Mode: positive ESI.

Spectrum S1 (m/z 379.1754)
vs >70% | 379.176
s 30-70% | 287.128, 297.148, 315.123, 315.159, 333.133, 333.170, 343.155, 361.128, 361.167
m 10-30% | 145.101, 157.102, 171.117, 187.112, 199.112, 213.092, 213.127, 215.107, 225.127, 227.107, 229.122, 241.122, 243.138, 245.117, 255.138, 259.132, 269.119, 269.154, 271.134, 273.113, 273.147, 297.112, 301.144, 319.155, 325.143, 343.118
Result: Likely formula C20H26O7 ([M+H]+, ion C20H27O7+). Estimated probability 0.93. Eluted at 5.4 min.
Fragment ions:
  145.101 C11H13+
  157.102 C12H13+
  171.117 C13H15+
  187.112 C13H15O+ loss of C7H12O6
  199.112 C14H15O+ loss of C6H12O6
  213.092 C14H13O2+ loss of C6H14O5
  213.127 C15H17O+ loss of C5H10O6
  215.107 C14H15O2+ loss of C6H12O5
  225.127 C16H17O+ loss of C4H10O6
  227.107 C15H15O2+ loss of C5H12O5
  229.122 C15H17O2+ loss of C5H10O5
  241.122 C16H17O2+ loss of C4H10O5
  243.138 C16H19O2+ loss of C4H8O5
  245.117 C15H17O3+ loss of C5H10O4
  255.138 C17H19O2+ loss of C3H8O5
  259.132 C16H19O3+ loss of C4H8O4
  269.154 C18H21O2+ loss of C2H6O5
  271.134 C17H19O3+ loss of C3H8O4
  273.113 C16H17O4+ loss of C4H10O3
  287.128 C17H19O4+ loss of C3H8O3
  297.112 C18H17O4+ loss of C2H10O3
  297.148 C19H21O3+ loss of CH6O4
  301.144 C18H21O4+ loss of C2H6O3
  315.123 C18H19O5+ loss of C2H8O2
  315.159 C19H23O4+ loss of CH2O2 + H2O
  319.155 C18H23O5+ loss of C2H4O2
  325.143 C20H21O4+ loss of 3 H2O
  333.133 C18H21O6+ loss of C2H6O
  333.170 C19H25O5+ loss of CH2O2
  343.155 C20H23O5+ loss of 2 H2O
  379.176 C20H27O7+ (precursor)

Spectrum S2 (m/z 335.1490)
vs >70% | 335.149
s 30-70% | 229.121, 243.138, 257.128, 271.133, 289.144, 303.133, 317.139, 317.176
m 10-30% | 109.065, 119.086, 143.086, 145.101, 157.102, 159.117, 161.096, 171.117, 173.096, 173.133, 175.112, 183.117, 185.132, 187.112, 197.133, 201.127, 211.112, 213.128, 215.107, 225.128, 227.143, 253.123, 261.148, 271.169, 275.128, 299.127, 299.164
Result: Likely formula C18H22O6 ([M+H]+, ion C18H23O6+). Estimated probability 0.73. Eluted at 5.9 min.
Fragment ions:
  109.065 C7H9O+
  119.086 C9H11+
  143.086 C11H11+ loss of C7H12O6
  145.101 C11H13+ loss of C7H10O6
  157.102 C12H13+ loss of C6H10O6
  159.117 C12H15+ loss of C6H8O6
  161.096 C11H13O+ loss of C7H10O5
  171.117 C13H15+ loss of C5H8O6
  173.096 C12H13O+ loss of C6H10O5
  173.133 C13H17+ loss of C5H6O6
  175.112 C12H15O+ loss of C6H8O5
  183.117 C14H15+ loss of C4H8O6
  185.132 C14H17+ loss of C4H6O6
  187.112 C13H15O+ loss of C5H8O5
  197.133 C15H17+ loss of C3H6O6
  201.127 C14H17O+ loss of C4H6O5
  211.112 C15H15O+ loss of C3H8O5
  213.128 C15H17O+ loss of C3H6O5
  215.107 C14H15O2+ loss of C4H8O4
  225.128 C16H17O+ loss of C2H6O5
  227.143 C16H19O+ loss of C2H4O5
  243.138 C16H19O2+ loss of C2H4O4
  253.123 C17H17O2+ loss of CH6O4
  261.148 C16H21O3+ loss of C2H2O3
  271.133 C17H19O3+ loss of CH2O2 + H2O
  275.128 C16H19O4+ loss of C2H4O2
  289.144 C17H21O4+ loss of CH2O2
  299.127 C18H19O4+ loss of 2 H2O
  317.139 C18H21O5+ loss of H2O
  335.149 C18H23O6+ (precursor)

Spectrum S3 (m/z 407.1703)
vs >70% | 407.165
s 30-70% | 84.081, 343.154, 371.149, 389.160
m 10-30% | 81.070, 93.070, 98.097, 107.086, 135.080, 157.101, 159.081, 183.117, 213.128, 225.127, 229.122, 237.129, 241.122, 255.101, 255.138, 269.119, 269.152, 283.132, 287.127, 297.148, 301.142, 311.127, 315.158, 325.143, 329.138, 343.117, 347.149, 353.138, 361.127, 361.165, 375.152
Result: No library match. No confident formula. Neutral losses: H2O to 389.160, 2 H2O to 371.149, CH2O2 to 361.165, CH2O2 + H2O to 343.154. Small ions: 157.101 C12H13+, 135.080 C9H11O+, 107.086 C8H11+, 98.097 C6H12N+, 93.070 C7H9+, 84.081 C5H10N+, 81.070 C6H9+. Eluted at 5.4 min.

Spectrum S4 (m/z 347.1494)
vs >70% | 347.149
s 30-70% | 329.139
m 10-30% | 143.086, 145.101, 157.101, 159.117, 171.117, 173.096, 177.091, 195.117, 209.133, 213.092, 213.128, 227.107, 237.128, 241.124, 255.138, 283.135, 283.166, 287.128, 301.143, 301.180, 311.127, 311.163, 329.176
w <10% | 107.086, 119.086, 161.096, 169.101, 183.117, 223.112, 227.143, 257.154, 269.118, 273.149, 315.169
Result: Likely formula C19H22O6 ([M+H]+, ion C19H23O6+). Estimated probability 0.77. Eluted at 5.9 min.
Chance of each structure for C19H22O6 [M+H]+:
  Gibberellic acid, C=C1CC23CC1(O)CCC2C12C=CC(O)C(C)(C(=O)O1)C2C3C(=O)O, p=0.08
  Ponalactone A, CC(C)C1OC(=O)C=C2C1=CC1OC(=O)C3(C)C(O)C4OC4C2(C)C13, p=0.06
  not listed, p=0.86
Fragment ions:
  107.086 C8H11+
  119.086 C9H11+
  143.086 C11H11+
  145.101 C11H13+
  157.101 C12H13+ loss of C7H10O6
  159.117 C12H15+ loss of C7H8O6
  161.096 C11H13O+ loss of C8H10O5
  169.101 C13H13+ loss of C6H10O6
  171.117 C13H15+ loss of C6H8O6
  173.096 C12H13O+ loss of C7H10O5
  177.091 C11H13O2+ loss of C8H10O4
  183.117 C14H15+ loss of C5H8O6
  195.117 C15H15+ loss of C4H8O6
  209.133 C16H17+ loss of C3H6O6
  213.092 C14H13O2+ loss of C5H10O4
  213.128 C15H17O+ loss of C4H6O5
  223.112 C16H15O+ loss of C3H8O5
  227.107 C15H15O2+ loss of C4H8O4
  227.143 C16H19O+ loss of C3H4O5
  237.128 C17H17O+ loss of C2H6O5
  241.124 C16H17O2+ loss of C3H6O4
  255.138 C17H19O2+ loss of C2H4O4
  257.154 C17H21O2+ loss of C2H2O4
  269.118 C17H17O3+ loss of C2H6O3
  273.149 C17H21O3+ loss of C2H2O3
  287.128 C17H19O4+ loss of C2H4O2
  301.143 C18H21O4+ loss of CH2O2
  311.127 C19H19O4+ loss of 2 H2O
  329.139 C19H21O5+ loss of H2O
  347.149 C19H23O6+ (precursor)

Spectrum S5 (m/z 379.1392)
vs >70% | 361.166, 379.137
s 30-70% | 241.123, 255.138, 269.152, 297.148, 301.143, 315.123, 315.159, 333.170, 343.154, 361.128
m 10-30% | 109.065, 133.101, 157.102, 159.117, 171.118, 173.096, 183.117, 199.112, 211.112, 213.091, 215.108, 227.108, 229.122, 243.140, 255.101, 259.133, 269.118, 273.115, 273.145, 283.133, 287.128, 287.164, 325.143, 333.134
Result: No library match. No confident formula. Neutral losses: H2O to 361.128, CH2O2 to 333.134, CH2O2 + H2O to 315.123. Small ions: 171.118 C13H15+, 159.117 C12H15+, 157.102 C12H13+, 133.101 C10H13+, 109.065 C7H9O+. Eluted at 5.8 min.

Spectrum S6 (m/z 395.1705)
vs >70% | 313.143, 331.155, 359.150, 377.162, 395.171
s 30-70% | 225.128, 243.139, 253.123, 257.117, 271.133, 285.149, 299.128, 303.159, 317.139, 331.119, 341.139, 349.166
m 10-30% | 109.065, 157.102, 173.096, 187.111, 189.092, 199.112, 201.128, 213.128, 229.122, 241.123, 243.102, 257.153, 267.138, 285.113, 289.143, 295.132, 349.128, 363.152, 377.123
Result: Likely formula C20H26O8 ([M+H]+, ion C20H27O8+). Estimated probability 0.96. Eluted at 5.4 min.
Fragment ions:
  109.065 C7H9O+
  157.102 C12H13+
  173.096 C12H13O+
  187.111 C13H15O+
  189.092 C12H13O2+
  199.112 C14H15O+ loss of C6H12O7
  201.128 C14H17O+ loss of C6H10O7
  213.128 C15H17O+ loss of C5H10O7
  225.128 C16H17O+ loss of C4H10O7
  229.122 C15H17O2+ loss of C5H10O6
  241.123 C16H17O2+ loss of C4H10O6
  243.102 C15H15O3+ loss of C5H12O5
  243.139 C16H19O2+ loss of C4H8O6
  253.123 C17H17O2+ loss of C3H10O6
  257.117 C16H17O3+ loss of C4H10O5
  257.153 C17H21O2+ loss of C3H6O6
  267.138 C18H19O2+ loss of C2H8O6
  271.133 C17H19O3+ loss of C3H8O5
  285.113 C17H17O4+ loss of C3H10O4
  285.149 C18H21O3+ loss of C2H6O5
  289.143 C17H21O4+ loss of C3H6O4
  295.132 C19H19O3+ loss of CH8O5
  299.128 C18H19O4+ loss of C2H8O4
  303.159 C18H23O4+ loss of C2H4O4
  313.143 C19H21O4+ loss of CH6O4
  317.139 C18H21O5+ loss of C2H6O3
  331.119 C18H19O6+ loss of C2H8O2
  331.155 C19H23O5+ loss of CH2O2 + H2O
  341.139 C20H21O5+ loss of 3 H2O
  349.128 C18H21O7+ loss of C2H6O
  349.166 C19H25O6+ loss of CH2O2
  359.150 C20H23O6+ loss of 2 H2O
  395.171 C20H27O8+ (precursor)

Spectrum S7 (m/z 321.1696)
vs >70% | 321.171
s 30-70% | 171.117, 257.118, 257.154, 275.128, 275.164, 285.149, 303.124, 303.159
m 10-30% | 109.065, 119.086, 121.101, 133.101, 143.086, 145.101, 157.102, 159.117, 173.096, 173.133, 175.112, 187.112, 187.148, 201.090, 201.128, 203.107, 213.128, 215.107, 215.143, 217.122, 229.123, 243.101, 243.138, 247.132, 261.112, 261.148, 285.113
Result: Likely formula C18H24O5 ([M+H]+, ion C18H25O5+). Estimated probability 0.87. Eluted at 5.9 min.
Fragment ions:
  109.065 C7H9O+
  119.086 C9H11+
  121.101 C9H13+
  133.101 C10H13+ loss of C8H12O5
  143.086 C11H11+ loss of C7H14O5
  145.101 C11H13+ loss of C7H12O5
  157.102 C12H13+ loss of C6H12O5
  159.117 C12H15+ loss of C6H10O5
  171.117 C13H15+ loss of C5H10O5
  173.096 C12H13O+ loss of C6H12O4
  173.133 C13H17+ loss of C5H8O5
  175.112 C12H15O+ loss of C6H10O4
  187.112 C13H15O+ loss of C5H10O4
  187.148 C14H19+ loss of C4H6O5
  201.090 C13H13O2+ loss of C5H12O3
  201.128 C14H17O+ loss of C4H8O4
  203.107 C13H15O2+ loss of C5H10O3
  213.128 C15H17O+ loss of C3H8O4
  215.107 C14H15O2+ loss of C4H10O3
  215.143 C15H19O+ loss of C3H6O4
  217.122 C14H17O2+ loss of C4H8O3
  229.123 C15H17O2+ loss of C3H8O3
  243.101 C15H15O3+ loss of C3H10O2
  243.138 C16H19O2+ loss of C2H6O3
  247.132 C15H19O3+ loss of C3H6O2
  257.118 C16H17O3+ loss of C2H8O2
  257.154 C17H21O2+ loss of CH2O2 + H2O
  261.112 C15H17O4+ loss of C3H8O
  275.128 C16H19O4+ loss of C2H6O
  275.164 C17H23O3+ loss of CH2O2
  285.149 C18H21O3+ loss of 2 H2O
  303.159 C18H23O4+ loss of H2O
  321.171 C18H25O5+ (precursor)

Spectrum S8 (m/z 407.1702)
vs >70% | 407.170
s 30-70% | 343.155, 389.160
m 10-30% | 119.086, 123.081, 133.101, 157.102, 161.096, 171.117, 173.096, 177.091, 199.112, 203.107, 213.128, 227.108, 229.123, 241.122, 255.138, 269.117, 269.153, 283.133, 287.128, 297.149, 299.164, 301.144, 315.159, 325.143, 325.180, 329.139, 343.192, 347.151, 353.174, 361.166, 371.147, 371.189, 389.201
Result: Likely formula C21H26O8 ([M+H]+, ion C21H27O8+). Estimated probability 0.84. Eluted at 5.8 min.
Fragment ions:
  119.086 C9H11+
  123.081 C8H11O+
  133.101 C10H13+
  157.102 C12H13+
  161.096 C11H13O+
  171.117 C13H15+
  173.096 C12H13O+
  177.091 C11H13O2+
  199.112 C14H15O+
  203.107 C13H15O2+
  213.128 C15H17O+ loss of C6H10O7
  229.123 C15H17O2+ loss of C6H10O6
  241.122 C16H17O2+ loss of C5H10O6
  255.138 C17H19O2+ loss of C4H8O6
  269.117 C17H17O3+ loss of C4H10O5
  269.153 C18H21O2+ loss of C3H6O6
  283.133 C18H19O3+ loss of C3H8O5
  287.128 C17H19O4+ loss of C4H8O4
  297.149 C19H21O3+ loss of C2H6O5
  299.164 C19H23O3+ loss of C2H4O5
  301.144 C18H21O4+ loss of C3H6O4
  315.159 C19H23O4+ loss of C2H4O4
  325.143 C20H21O4+ loss of CH6O4
  329.139 C19H21O5+ loss of C2H6O3
  343.155 C20H23O5+ loss of CH2O2 + H2O
  361.166 C20H25O6+ loss of CH2O2
  389.160 C21H25O7+ loss of H2O
  407.170 C21H27O8+ (precursor)

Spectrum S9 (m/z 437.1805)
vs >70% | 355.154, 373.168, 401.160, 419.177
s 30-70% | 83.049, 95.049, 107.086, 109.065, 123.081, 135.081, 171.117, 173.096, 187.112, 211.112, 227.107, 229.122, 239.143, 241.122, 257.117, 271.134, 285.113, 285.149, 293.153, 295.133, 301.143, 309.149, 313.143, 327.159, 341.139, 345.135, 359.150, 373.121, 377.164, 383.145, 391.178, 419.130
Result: Likely formula C22H28O9 ([M+H]+, ion C22H29O9+). Estimated probability 0.85. Eluted at 5.4 min.
Fragment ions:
  83.049 C5H7O+
  95.049 C6H7O+
  107.086 C8H11+
  109.065 C7H9O+
  123.081 C8H11O+
  135.081 C9H11O+
  171.117 C13H15+
  173.096 C12H13O+
  187.112 C13H15O+
  211.112 C15H15O+
  227.107 C15H15O2+
  229.122 C15H17O2+
  239.143 C17H19O+ loss of C5H10O8
  241.122 C16H17O2+ loss of C6H12O7
  257.117 C16H17O3+ loss of C6H12O6
  271.134 C17H19O3+ loss of C5H10O6
  285.113 C17H17O4+ loss of C5H12O5
  285.149 C18H21O3+ loss of C4H8O6
  295.133 C19H19O3+ loss of C3H10O6
  301.143 C18H21O4+ loss of C4H8O5
  309.149 C20H21O3+ loss of C2H8O6
  313.143 C19H21O4+ loss of C3H8O5
  327.159 C20H23O4+ loss of C2H6O5
  341.139 C20H21O5+ loss of C2H8O4
  345.135 C19H21O6+ loss of C3H8O3
  355.154 C21H23O5+ loss of CH6O4
  359.150 C20H23O6+ loss of C2H6O3
  401.160 C22H25O7+ loss of 2 H2O

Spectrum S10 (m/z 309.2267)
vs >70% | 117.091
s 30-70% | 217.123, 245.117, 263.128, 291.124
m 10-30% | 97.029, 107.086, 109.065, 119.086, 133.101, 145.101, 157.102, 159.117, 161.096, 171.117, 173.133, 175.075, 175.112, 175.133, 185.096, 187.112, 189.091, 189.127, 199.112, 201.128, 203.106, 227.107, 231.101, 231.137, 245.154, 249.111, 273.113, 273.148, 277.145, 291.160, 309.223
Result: Ion formula probably C15H33O6+. A better scan would help confirm this. Much of the strong signal is not assigned to this ion. Eluted at 5.5 min.

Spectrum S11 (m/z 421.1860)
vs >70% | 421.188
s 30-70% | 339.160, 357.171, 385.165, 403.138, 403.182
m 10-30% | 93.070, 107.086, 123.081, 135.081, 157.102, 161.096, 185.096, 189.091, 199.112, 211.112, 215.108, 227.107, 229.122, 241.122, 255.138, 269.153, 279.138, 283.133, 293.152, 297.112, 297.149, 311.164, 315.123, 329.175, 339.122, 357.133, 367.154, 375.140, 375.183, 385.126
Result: Likely formula C22H28O8 ([M+H]+, ion C22H29O8+). Estimated probability 0.89. Eluted at 5.8 min.
Fragment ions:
  93.070 C7H9+
  107.086 C8H11+
  123.081 C8H11O+
  135.081 C9H11O+
  157.102 C12H13+
  161.096 C11H13O+
  185.096 C13H13O+
  189.091 C12H13O2+
  199.112 C14H15O+
  211.112 C15H15O+
  215.108 C14H15O2+
  227.107 C15H15O2+ loss of C7H14O6
  229.122 C15H17O2+ loss of C7H12O6
  241.122 C16H17O2+ loss of C6H12O6
  255.138 C17H19O2+ loss of C5H10O6
  269.153 C18H21O2+ loss of C4H8O6
  279.138 C19H19O2+ loss of C3H10O6
  283.133 C18H19O3+ loss of C4H10O5
  297.149 C19H21O3+ loss of C3H8O5
  311.164 C20H23O3+ loss of C2H6O5
  315.123 C18H19O5+ loss of C4H10O3
  329.175 C20H25O4+ loss of C2H4O4
  339.122 C20H19O5+ loss of C2H10O3
  339.160 C21H23O4+ loss of CH6O4
  357.133 C20H21O6+ loss of C2H8O2
  357.171 C21H25O5+ loss of CH2O2 + H2O
  367.154 C22H23O5+ loss of 3 H2O
  385.165 C22H25O6+ loss of 2 H2O
  421.188 C22H29O8+ (precursor)

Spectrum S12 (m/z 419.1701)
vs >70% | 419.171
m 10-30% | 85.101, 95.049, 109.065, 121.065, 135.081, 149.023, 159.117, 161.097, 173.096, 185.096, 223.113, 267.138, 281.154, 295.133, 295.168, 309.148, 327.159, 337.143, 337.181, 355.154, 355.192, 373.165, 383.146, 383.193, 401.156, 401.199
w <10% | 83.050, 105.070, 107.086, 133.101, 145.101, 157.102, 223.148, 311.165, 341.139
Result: Ion formula probably C22H27O8+. Estimated probability 0.73. Eluted at 5.8 min.
Fragment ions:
  83.050 C5H7O+
  85.101 C6H13+
  95.049 C6H7O+
  105.070 C8H9+
  107.086 C8H11+
  109.065 C7H9O+
  121.065 C8H9O+
  133.101 C10H13+
  135.081 C9H11O+
  145.101 C11H13+
  149.023 C8H5O3+
  157.102 C12H13+
  159.117 C12H15+
  161.097 C11H13O+
  173.096 C12H13O+
  185.096 C13H13O+
  223.113 C16H15O+ loss of C6H12O7
  223.148 C17H19+ loss of C5H8O8
  267.138 C18H19O2+ loss of C4H8O6
  281.154 C19H21O2+ loss of C3H6O6
  295.133 C19H19O3+ loss of C3H8O5
  309.148 C20H21O3+ loss of C2H6O5
  311.165 C20H23O3+ loss of C2H4O5
  327.159 C20H23O4+ loss of C2H4O4
  337.143 C21H21O4+ loss of CH6O4
  341.139 C20H21O5+ loss of C2H6O3
  355.154 C21H23O5+ loss of CH2O2 + H2O
  373.165 C21H25O6+ loss of CH2O2
  419.171 C22H27O8+ (precursor)

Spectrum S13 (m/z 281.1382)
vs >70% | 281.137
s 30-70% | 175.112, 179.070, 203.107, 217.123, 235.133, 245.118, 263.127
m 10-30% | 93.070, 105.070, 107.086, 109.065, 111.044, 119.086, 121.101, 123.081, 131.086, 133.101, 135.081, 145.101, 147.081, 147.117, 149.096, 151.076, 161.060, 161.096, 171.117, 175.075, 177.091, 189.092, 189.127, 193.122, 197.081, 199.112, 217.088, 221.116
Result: Likely formula C15H20O5 ([M+H]+, ion C15H21O5+). Estimated probability 0.92. Eluted at 5.6 min.
Fragment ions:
  93.070 C7H9+ loss of C8H12O5
  105.070 C8H9+ loss of C7H12O5
  107.086 C8H11+ loss of C7H10O5
  109.065 C7H9O+ loss of C8H12O4
  111.044 C6H7O2+ loss of C9H14O3
  119.086 C9H11+ loss of C6H10O5
  121.101 C9H13+ loss of C6H8O5
  123.081 C8H11O+ loss of C7H10O4
  131.086 C10H11+ loss of C5H10O5
  133.101 C10H13+ loss of C5H8O5
  135.081 C9H11O+ loss of C6H10O4
  145.101 C11H13+ loss of C4H8O5
  147.081 C10H11O+ loss of C5H10O4
  147.117 C11H15+ loss of C4H6O5
  149.096 C10H13O+ loss of C5H8O4
  151.076 C9H11O2+ loss of C6H10O3
  161.060 C10H9O2+ loss of C5H12O3
  161.096 C11H13O+ loss of C4H8O4
  171.117 C13H15+ loss of C2H6O5
  175.075 C11H11O2+ loss of C4H10O3
  175.112 C12H15O+ loss of C3H6O4
  177.091 C11H13O2+ loss of C4H8O3
  179.070 C10H11O3+ loss of C5H10O2
  189.092 C12H13O2+ loss of C3H8O3
  189.127 C13H17O+ loss of C2H4O4
  193.122 C12H17O2+ loss of C3H4O3
  197.081 C10H13O4+ loss of C5H8O
  199.112 C14H15O+ loss of CH6O4
  203.107 C13H15O2+ loss of C2H6O3
  217.123 C14H17O2+ loss of CH2O2 + H2O
  235.133 C14H19O3+ loss of CH2O2
  245.118 C15H17O3+ loss of 2 H2O
  281.137 C15H21O5+ (precursor)

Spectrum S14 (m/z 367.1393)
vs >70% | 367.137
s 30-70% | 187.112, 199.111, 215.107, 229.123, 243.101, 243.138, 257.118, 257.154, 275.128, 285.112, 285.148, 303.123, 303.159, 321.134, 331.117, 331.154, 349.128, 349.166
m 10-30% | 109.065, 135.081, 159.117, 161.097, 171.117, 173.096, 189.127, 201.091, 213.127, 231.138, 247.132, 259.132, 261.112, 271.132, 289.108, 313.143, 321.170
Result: Likely formula C18H22O8 ([M+H]+, ion C18H23O8+). Estimated probability 0.87. Eluted at 5.4 min.
Fragment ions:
  109.065 C7H9O+
  135.081 C9H11O+
  159.117 C12H15+
  161.097 C11H13O+
  171.117 C13H15+ loss of C5H8O8
  173.096 C12H13O+ loss of C6H10O7
  187.112 C13H15O+ loss of C5H8O7
  189.127 C13H17O+ loss of C5H6O7
  199.111 C14H15O+ loss of C4H8O7
  201.091 C13H13O2+ loss of C5H10O6
  213.127 C15H17O+ loss of C3H6O7
  215.107 C14H15O2+ loss of C4H8O6
  229.123 C15H17O2+ loss of C3H6O6
  231.138 C15H19O2+ loss of C3H4O6
  243.101 C15H15O3+ loss of C3H8O5
  243.138 C16H19O2+ loss of C2H4O6
  247.132 C15H19O3+ loss of C3H4O5
  257.118 C16H17O3+ loss of C2H6O5
  261.112 C15H17O4+ loss of C3H6O4
  275.128 C16H19O4+ loss of C2H4O4
  285.112 C17H17O4+ loss of CH6O4
  289.108 C16H17O5+ loss of C2H6O3
  303.123 C17H19O5+ loss of CH2O2 + H2O
  321.134 C17H21O6+ loss of CH2O2
  331.117 C18H19O6+ loss of 2 H2O
  349.128 C18H21O7+ loss of H2O
  367.137 C18H23O8+ (precursor)

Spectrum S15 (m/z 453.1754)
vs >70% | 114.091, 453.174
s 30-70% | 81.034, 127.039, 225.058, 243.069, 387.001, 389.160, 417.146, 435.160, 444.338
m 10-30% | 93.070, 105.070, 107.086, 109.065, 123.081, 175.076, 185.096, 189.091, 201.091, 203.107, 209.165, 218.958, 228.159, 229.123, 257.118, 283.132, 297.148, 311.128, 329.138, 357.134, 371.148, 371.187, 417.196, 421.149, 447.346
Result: Likely formula C22H28O10 ([M+H]+, ion C22H29O10+). Estimated probability 0.80. Eluted at 5.7 min.
Fragment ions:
  81.034 C5H5O+
  93.070 C7H9+
  105.070 C8H9+
  107.086 C8H11+
  109.065 C7H9O+
  123.081 C8H11O+
  127.039 C6H7O3+
  175.076 C11H11O2+
  185.096 C13H13O+
  189.091 C12H13O2+
  201.091 C13H13O2+
  203.107 C13H15O2+
  229.123 C15H17O2+
  257.118 C16H17O3+ loss of C6H12O7
  283.132 C18H19O3+ loss of C4H10O7
  297.148 C19H21O3+ loss of C3H8O7
  311.128 C19H19O4+ loss of C3H10O6
  329.138 C19H21O5+ loss of C3H8O5
  357.134 C20H21O6+ loss of C2H8O4
  371.148 C21H23O6+ loss of CH6O4
  389.160 C21H25O7+ loss of CH2O2 + H2O
  421.149 C21H25O9+ loss of CH4O
  453.174 C22H29O10+ (precursor)

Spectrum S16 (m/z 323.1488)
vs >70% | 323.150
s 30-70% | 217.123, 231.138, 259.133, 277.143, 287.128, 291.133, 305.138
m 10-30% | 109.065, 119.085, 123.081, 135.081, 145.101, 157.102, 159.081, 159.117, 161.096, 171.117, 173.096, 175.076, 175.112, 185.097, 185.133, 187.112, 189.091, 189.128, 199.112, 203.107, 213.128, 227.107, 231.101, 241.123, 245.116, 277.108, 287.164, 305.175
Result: Likely formula C17H22O6 ([M+H]+, ion C17H23O6+). Estimated probability 0.90. Eluted at 5.4 min.
Fragment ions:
  109.065 C7H9O+
  119.085 C9H11+
  123.081 C8H11O+
  135.081 C9H11O+ loss of C8H12O5
  145.101 C11H13+ loss of C6H10O6
  157.102 C12H13+ loss of C5H10O6
  159.081 C11H11O+ loss of C6H12O5
  159.117 C12H15+ loss of C5H8O6
  161.096 C11H13O+ loss of C6H10O5
  171.117 C13H15+ loss of C4H8O6
  173.096 C12H13O+ loss of C5H10O5
  175.076 C11H11O2+ loss of C6H12O4
  175.112 C12H15O+ loss of C5H8O5
  185.097 C13H13O+ loss of C4H10O5
  185.133 C14H17+ loss of C3H6O6
  187.112 C13H15O+ loss of C4H8O5
  189.091 C12H13O2+ loss of C5H10O4
  189.128 C13H17O+ loss of C4H6O5
  199.112 C14H15O+ loss of C3H8O5
  203.107 C13H15O2+ loss of C4H8O4
  213.128 C15H17O+ loss of C2H6O5
  217.123 C14H17O2+ loss of C3H6O4
  227.107 C15H15O2+ loss of C2H8O4
  231.101 C14H15O3+ loss of C3H8O3
  231.138 C15H19O2+ loss of C2H4O4
  241.123 C16H17O2+ loss of CH6O4
  259.133 C16H19O3+ loss of CH2O2 + H2O
  277.108 C15H17O5+ loss of C2H6O
  277.143 C16H21O4+ loss of CH2O2
  287.128 C17H19O4+ loss of 2 H2O
  305.138 C17H21O5+ loss of H2O
  323.150 C17H23O6+ (precursor)

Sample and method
Source given for the study: environmental samples
Instrument: Q-Exactive
Study design: Non-targeted LC-MS/MS of dissolved organic matter extracts from seawater at a pier. Runs appear to cover different sample volumes or extraction amounts (100, 500, 1000, 1L1g) with five replicates each plus blanks.
Preparation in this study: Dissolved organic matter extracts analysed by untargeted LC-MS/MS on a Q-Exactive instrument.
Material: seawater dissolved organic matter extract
Method: Q-Exactive LC-MS/MS
Study: DOM Scripps Pier - 02162016
